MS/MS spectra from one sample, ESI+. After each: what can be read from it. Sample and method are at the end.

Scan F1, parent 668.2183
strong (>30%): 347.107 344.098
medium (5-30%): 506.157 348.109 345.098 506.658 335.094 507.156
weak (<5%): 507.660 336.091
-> No confident formula. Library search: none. tR 4.8 min.

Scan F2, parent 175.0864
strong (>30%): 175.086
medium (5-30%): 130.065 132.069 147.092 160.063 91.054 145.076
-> Losses from the precursor: CO to 147.092, CH2O to 145.076, CH3NO to 130.065. Likely formula C10H10N2O ([M+H]+, ion C10H11N2O+). (p = 0.78). tR 5.4 min.

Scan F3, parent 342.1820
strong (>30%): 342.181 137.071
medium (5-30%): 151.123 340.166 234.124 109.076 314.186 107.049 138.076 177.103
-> Losses from the precursor: CO to 314.186. Low-mass fragments fit 151.123 C9H15N2+, 137.071 C7H9N2O+, 109.076 C6H9N2+, 107.049 C7H7O+. Candidate ion formulas, none certain: C19H24N3O3+ 0.66. The first would be C19H23N3O3 as [M+H]+. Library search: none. tR 5.6 min.

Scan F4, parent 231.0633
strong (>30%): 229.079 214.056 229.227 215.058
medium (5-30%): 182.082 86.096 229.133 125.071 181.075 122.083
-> Low-mass fragments fit 125.071 C6H9N2O+, 86.096 C5H12N+. Possible markers: 86.096 (leucine or isoleucine immonium). No confident formula. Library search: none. tR 6.1 min.

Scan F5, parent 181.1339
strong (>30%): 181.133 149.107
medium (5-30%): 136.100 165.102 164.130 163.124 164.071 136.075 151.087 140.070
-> Losses from the precursor: H2O to 163.124, CH4O to 149.107, C2H7N to 136.075. Likely formula C10H16N2O ([M+H]+, ion C10H17N2O+). (p = 0.90). tR 6.3 min.
Structure candidates for C10H16N2O [M+H]+, most likely first: 1-oxido-2,5-di(propan-2-yl)pyrazin-1-ium, CC(C)c1c[n+]([O-])c(C(C)C)cn1: 0.36 | something else: 0.64

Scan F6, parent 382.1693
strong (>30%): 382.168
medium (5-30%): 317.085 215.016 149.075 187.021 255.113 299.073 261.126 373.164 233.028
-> No confident formula. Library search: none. tR 6.5 min.

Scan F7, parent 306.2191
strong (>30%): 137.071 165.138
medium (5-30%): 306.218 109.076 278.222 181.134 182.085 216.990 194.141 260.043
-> Losses from the precursor: CO to 278.222. Tentative composition C17H28N3O2+. (p = 0.68). tR 7.4 min.

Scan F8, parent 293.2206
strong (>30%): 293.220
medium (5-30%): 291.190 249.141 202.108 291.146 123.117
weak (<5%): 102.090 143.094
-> Composition C15H30N2NaO2+; not identified further. This ion alone may not settle the call. tR 7.5 min.

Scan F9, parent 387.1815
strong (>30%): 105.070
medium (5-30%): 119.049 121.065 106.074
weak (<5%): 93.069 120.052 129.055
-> Tentatively Cc1ccc(C2OC3COC(c4ccc(C)cc4)OC3C(C(O)CO)O2)cc1 (C22H26O6, [M+H]+). (p = 0.51). tR 8.6 min.
Structure candidates for C22H26O6 [M+H]+, most likely first: Cc1ccc(C2OC3COC(c4ccc(C)cc4)OC3C(C(O)CO)O2)cc1: 0.51 | Cc1ccc(C2OCC(C3OC(c4ccc(C)cc4)OC3C(O)CO)O2)cc1: 0.05 | Cc1ccc(C2OCC(C(O)C(O)C3COC(c4ccc(C)cc4)O3)O2)cc1: 0.04 | something else: 0.40

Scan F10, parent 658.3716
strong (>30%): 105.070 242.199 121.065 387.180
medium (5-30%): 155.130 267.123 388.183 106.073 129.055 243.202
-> Low-mass fragments fit 129.055 C6H9O3+, 121.065 C8H9O+, 105.070 C8H9+. Candidate ion formulas, none certain: C35H52N3O9+ 0.11. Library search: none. tR 9.0 min.

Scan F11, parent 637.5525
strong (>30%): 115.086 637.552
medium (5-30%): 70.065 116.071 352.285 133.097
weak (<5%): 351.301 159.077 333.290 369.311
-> Likely formula C38H72N2O5 ([M+H]+, ion C38H73N2O5+). (p = 0.99). tR 20.1 min.
Structure candidates for C38H72N2O5 [M+H]+, most likely first: CCCCCCCCCC=CCCCCCCCC(=O)OC(CCCCCC)CCCCCCC(=O)NC(CCCN)C(=O)O: 0.10 | CCCCCCCC=CCCCCCCCC(=O)OC(CCCCCCCC)CCCCCCC(=O)NC(CCCN)C(=O)O: 0.08 | CCCCCCCCCCCC(CC(=O)NC(CCCN)C(=O)O)OC(=O)CCCCCCCCCC1CC1CCCCCC (in silico): 0.05 | something else: 0.77

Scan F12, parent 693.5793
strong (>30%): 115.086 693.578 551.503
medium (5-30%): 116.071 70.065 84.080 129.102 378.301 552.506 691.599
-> Low-mass fragments fit 129.102 C6H13N2O+, 116.071 C5H10NO2+, 115.086 C5H11N2O+, 84.080 C5H10N+, 70.065 C4H8N+. Possible markers: 84.080 (lysine or pipecolate immonium), 70.065 (proline immonium). Candidate ion formulas, none certain: C41H77N2O6+ 0.38. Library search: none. tR 20.1 min.

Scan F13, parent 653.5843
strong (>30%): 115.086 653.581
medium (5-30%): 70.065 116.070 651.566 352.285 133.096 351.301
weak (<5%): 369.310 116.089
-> Likely formula C39H76N2O5 ([M+H]+, ion C39H77N2O5+). (p = 0.97). tR 20.3 min.
Structure candidates for C39H76N2O5 [M+H]+, most likely first: CCCCCCCCCCCCCCCCC(=O)OC(CCCCCCCCCCCCCC)CC(=O)NC(CCCN)C(=O)O: 0.15 | CC(C)CCCCCCCCCCCCCC(=O)OC(CCCCCCCCCCCC(C)C)CC(=O)NC(CCCN)C(=O)O (in silico): 0.06 | CCCCCCCCCCCCCCCCC(=O)OC(CCCCCCCC)CCCCCCCC(=O)NC(CCCN)C(=O)O: 0.03 | something else: 0.76

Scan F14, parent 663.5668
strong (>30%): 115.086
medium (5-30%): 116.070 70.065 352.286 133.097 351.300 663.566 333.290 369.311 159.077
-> Likely formula C40H74N2O5 ([M+H]+, ion C40H75N2O5+). (p = 0.94). tR 20.4 min.
Structure candidates for C40H74N2O5 [M+H]+, most likely first: CCCCCCCC=CCCCCCCCC(=O)OC(C=CCCCCCCCC)CCCCCCC(=O)NC(CCCN)C(=O)O: 0.08 | CCCCCC=CCC=CCCCCCCCC(=O)OC(CCCCCCCC)CCCCCCCC(=O)NC(CCCN)C(=O)O: 0.04 | CCCCCC=CCC=CCCCCCCCCCCCC(=O)OC(CCCCCC)CCCCCC(=O)NC(CCCN)C(=O)O: 0.03 | something else: 0.85

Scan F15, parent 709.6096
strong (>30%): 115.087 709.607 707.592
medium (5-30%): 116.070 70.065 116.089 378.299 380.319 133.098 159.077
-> Tentative composition C42H81N2O6+. (p = 0.65). tR 20.4 min.
Structure candidates for C42H80N2O6 [M+H]+, most likely first: CCCCCCCCCCCCCCCC(CC(=O)NC(CCCN)C(=O)O)OC(=O)CC(O)CCCCCCCC1CC1CCCCCC: 0.44 | something else: 0.56

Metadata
Organism: Burkholderia
MS platform: impact
Run details: extract: ethyl acetate; strain: Burkholderia cenocepacia K56-2; genotype: wild type; medium: LB
Dataset: Burkholderia trimethoprim LB
